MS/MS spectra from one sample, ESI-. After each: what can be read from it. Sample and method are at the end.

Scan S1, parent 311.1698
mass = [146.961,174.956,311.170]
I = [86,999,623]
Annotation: Best ion formula, uncertain: C17H27O3S-. The call may need more than this one scan. Some main peaks are unassigned, so the spectrum may be mixed. The spectrum may be mixed. tR 17.4 min. CE 25.

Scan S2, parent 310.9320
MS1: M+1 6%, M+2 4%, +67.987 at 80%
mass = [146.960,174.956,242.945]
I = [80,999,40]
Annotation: Reads as inorganic or metal-containing ion. Confidence 0.80. tR 17.4 min. CE 25.

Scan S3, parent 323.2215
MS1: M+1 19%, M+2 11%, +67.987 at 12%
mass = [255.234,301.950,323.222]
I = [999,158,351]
annotation = ["C16H31O2- loss of CHNaO2","","precursor"]
Annotation: Best ion formula, uncertain: C17H32NaO4-. Another ion of the same compound would help confirm this. Confidence 0.73. tR 17.5 min. CE 25.

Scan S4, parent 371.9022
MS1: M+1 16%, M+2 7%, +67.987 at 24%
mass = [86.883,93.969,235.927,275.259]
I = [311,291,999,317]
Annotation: Reads as inorganic or metal-containing ion. Confidence 0.65. tR 17.4 min. CE 25.

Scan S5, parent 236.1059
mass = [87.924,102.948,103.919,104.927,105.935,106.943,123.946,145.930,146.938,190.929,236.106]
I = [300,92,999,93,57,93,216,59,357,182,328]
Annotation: Reads as inorganic or metal-containing ion. Confidence 0.80. The spectrum may be mixed. tR 17.5 min. CE 25.

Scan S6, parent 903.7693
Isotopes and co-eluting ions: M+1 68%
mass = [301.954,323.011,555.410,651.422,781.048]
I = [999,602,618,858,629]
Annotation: Best ion formula, uncertain: C56H103O8-. Some main peaks are unassigned, so the spectrum may be mixed. tR 17.5 min. CE 25.

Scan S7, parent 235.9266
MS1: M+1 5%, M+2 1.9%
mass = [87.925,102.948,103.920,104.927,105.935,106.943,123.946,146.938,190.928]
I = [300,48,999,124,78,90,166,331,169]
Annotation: Reads as inorganic or metal-containing ion. Confidence 0.80. tR 17.5 min. CE 25.

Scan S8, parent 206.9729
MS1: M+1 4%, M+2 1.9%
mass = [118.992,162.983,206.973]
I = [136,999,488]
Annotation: Reads as inorganic or metal-containing ion. A better scan would help confirm this. Confidence 0.78. tR 17.5 min. CE 25.

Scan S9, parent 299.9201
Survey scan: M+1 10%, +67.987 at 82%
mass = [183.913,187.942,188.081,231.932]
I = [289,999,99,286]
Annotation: Reads as inorganic or metal-containing ion. Confidence 0.80. tR 17.5 min. CE 25.

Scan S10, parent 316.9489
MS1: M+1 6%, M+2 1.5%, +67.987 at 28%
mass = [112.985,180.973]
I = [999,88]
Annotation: Reads as salt cluster ion (C5HO6F6Na2-). Confidence 0.95. tR 17.5 min. CE 25.

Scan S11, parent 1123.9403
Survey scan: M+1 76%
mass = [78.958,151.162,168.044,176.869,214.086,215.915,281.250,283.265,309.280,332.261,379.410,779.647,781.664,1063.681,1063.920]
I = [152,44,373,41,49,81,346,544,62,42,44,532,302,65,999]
annotation = ["","","C4H11NO4P-","","C6H17NO5P-","","C18H33O2-","C18H35O2-","C20H37O2-","C21H34NO2-","","C46H88N2O5P-","","","C64H124N2O7P- loss of C2H4O2"]
Annotation: Best ion formula, uncertain: C66H128N2O9P-. Confidence 0.67. tR 17.5 min. CE 25.
Structure candidates for C65H127N2O7P [M+HCOO]-, most likely first: 11% CCCCCCCCC=CCCCCCCCCCCCCCC(=O)NC(COP(=O)([O-])OCC[N+](C)(C)C)C(C=CCCCCCCCCCCCCC)OC(=O)CCCCCCCCCCCCCCCCC; 8% CCCCCCCCC=CCCCCCCCCCCCCCCCC(=O)NC(COP(=O)([O-])OCC[N+](C)(C)C)C(C=CCCCCCCCCCCC)OC(=O)CCCCCCCCCCCCCCCCC; 81% not listed

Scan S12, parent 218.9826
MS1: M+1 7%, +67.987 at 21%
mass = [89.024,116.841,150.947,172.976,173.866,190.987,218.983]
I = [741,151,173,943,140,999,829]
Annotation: Reads as inorganic or metal-containing ion. Confidence 0.80. tR 17.5 min. CE 25.

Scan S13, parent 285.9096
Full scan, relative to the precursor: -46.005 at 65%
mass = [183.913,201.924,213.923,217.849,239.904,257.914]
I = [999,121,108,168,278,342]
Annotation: Reads as inorganic or metal-containing ion. Confidence 0.80. tR 17.4 min. CE 25.

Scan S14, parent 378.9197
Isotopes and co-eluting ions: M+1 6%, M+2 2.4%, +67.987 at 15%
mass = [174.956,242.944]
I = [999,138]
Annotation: Reads as inorganic or metal-containing ion. Confidence 0.80. tR 17.5 min. CE 25.

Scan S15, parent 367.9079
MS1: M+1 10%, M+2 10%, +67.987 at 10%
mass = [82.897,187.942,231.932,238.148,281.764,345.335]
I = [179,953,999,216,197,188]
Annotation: Reads as inorganic or metal-containing ion. Confidence 0.65. tR 17.5 min. CE 25.

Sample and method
Source: Homo sapiens
MS platform: ABI Sciex 6600 TripleTOF
Genotype: wild type
Strain: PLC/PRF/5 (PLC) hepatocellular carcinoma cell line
Material: Cultured cells
Sample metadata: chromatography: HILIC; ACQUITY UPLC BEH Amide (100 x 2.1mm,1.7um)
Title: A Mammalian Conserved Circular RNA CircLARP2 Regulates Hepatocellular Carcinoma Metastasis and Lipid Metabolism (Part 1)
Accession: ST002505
